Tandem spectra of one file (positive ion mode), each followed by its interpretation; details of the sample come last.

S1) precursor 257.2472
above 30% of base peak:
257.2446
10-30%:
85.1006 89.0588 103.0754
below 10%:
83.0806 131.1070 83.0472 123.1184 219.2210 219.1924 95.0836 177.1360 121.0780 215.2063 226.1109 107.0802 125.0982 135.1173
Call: Formula candidates: C16H33O2+, score 0.51. If right, neutral C16H32O2, [M+H]+. Under C16H33O2+: main product ions: 135.1173 C10H15+, 131.1070 C7H15O2+, 103.0754 C5H11O2+, 85.1006 C6H13+. It comes off at 7.6 min.

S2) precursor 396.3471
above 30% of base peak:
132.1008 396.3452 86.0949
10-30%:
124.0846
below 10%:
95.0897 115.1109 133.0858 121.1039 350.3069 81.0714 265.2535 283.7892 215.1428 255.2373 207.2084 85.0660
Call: Tentatively the lipid FA 18:1 amide of leucine (C24H45NO3, [M+H]+). A better scan would help confirm this. It comes off at 7.6 min.
Annotated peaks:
115.1109: C7H15O+
132.1008: C6H14NO2+
215.1428: C15H19O+
265.2535: C18H33O+
396.3452: precursor

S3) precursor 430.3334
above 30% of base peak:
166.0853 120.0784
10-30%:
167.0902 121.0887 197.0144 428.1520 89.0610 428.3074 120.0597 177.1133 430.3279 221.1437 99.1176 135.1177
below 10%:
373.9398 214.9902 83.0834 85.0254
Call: Tentative composition C27H44NO3+. It comes off at 7.7 min.
Annotated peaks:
99.1176: C7H15+
121.0887: C8H11N+•
166.0853: C9H12NO2+
430.3279: precursor

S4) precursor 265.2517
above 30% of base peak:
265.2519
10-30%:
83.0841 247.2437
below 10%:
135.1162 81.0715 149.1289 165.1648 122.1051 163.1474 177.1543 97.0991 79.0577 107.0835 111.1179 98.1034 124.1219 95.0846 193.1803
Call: Composition C18H33O+; not identified further. It comes off at 7.7 min.

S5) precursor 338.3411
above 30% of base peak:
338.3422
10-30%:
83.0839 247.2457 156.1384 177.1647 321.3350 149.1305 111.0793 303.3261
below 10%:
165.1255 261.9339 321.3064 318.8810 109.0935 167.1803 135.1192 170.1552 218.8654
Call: Tentative composition C22H44NO+. It comes off at 7.7 min.

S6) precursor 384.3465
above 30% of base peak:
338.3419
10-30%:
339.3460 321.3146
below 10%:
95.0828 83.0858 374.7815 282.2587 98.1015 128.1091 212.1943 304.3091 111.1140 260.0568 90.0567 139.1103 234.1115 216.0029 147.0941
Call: Ion C23H46NO3+, likely [M+H]+ of C23H45NO3; structure open. It comes off at 7.7 min.
Annotated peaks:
83.0858: C6H11+
321.3146: C22H41O+ (CH5NO2 lost)
338.3419: C22H44NO+ (CH2O2 lost)

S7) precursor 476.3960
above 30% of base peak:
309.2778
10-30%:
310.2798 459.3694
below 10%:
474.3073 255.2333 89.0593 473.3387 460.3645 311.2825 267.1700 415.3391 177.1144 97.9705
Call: Composition C26H54NO6+; not identified further. Some main peaks are unassigned, so the spectrum may be mixed. It comes off at 7.7 min.

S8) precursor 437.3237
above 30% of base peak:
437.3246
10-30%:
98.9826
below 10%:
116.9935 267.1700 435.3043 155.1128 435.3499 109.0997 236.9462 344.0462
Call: Tentative composition C24H46NaO5+. This ion alone may not settle the call. It comes off at 7.7 min.

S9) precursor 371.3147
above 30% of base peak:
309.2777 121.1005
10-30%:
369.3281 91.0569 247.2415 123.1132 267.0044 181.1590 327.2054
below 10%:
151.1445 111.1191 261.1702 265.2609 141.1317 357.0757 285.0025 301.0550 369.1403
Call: Tentative composition C22H43O4+. It comes off at 7.8 min.
Annotated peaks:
121.1005: C9H13+
181.1590: C12H21O+
309.2777: C20H37O2+ (C2H6O2 lost)

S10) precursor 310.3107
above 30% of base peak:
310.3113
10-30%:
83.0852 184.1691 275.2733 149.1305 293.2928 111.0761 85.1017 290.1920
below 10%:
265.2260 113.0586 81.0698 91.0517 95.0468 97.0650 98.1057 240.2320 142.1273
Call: Ion C20H40NO+, likely [M+H]+ of C20H39NO; structure open. It comes off at 7.8 min.

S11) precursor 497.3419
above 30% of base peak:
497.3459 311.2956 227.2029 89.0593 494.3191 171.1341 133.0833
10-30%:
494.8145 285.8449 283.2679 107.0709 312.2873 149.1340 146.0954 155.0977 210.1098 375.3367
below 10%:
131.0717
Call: Tentative composition C26H50NaO7+. This ion alone may not settle the call. It comes off at 7.9 min.

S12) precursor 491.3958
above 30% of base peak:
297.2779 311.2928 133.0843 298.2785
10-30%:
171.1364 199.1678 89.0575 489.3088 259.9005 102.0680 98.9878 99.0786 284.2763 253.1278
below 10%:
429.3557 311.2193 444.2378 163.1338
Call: Ion C27H55O7+, likely [M+H]+ of C27H54O7; structure open. A better scan would help confirm this. It comes off at 7.9 min.
Possible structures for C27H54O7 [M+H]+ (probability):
CCCCCCCCCCCCCCCCC(=O)OCCOCCOCCOCCOCCO (in silico) 15%
none of these 85%
Annotated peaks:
199.1678: C12H23O2+
253.1278: C10H21O7+
297.2779: C19H37O2+
311.2928: C20H39O2+
429.3557: C25H49O5+ (C2H6O2 lost)

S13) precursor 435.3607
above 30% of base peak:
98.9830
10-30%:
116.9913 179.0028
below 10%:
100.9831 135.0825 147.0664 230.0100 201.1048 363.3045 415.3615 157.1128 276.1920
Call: Composition C24H52O4P+; not identified further. A better scan would help confirm this. It comes off at 7.9 min.

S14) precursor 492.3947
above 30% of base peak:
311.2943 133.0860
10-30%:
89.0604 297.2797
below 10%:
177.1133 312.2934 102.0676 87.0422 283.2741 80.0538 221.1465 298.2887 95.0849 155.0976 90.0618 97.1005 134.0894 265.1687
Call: Tentative composition C27H55O7+. What was isolated is the M+1 isotope of that ion. It comes off at 7.9 min.

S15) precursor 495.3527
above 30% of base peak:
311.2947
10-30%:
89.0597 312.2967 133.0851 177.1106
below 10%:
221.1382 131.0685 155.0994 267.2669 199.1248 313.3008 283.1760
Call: Tentative composition C24H52N2O6P+. A better scan would help confirm this. It comes off at 7.9 min.
Annotated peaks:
311.2947: C20H39O2+

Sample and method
Organism: Homo sapiens
MS platform: maXis impact HD
Study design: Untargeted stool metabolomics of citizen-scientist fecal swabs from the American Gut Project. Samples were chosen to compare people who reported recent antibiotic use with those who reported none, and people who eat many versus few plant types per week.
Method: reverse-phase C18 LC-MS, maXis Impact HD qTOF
Material: stool (fecal swab)
Extract: 90% ethanol-water
Title: American Gut Phase 1 - Metabolomics
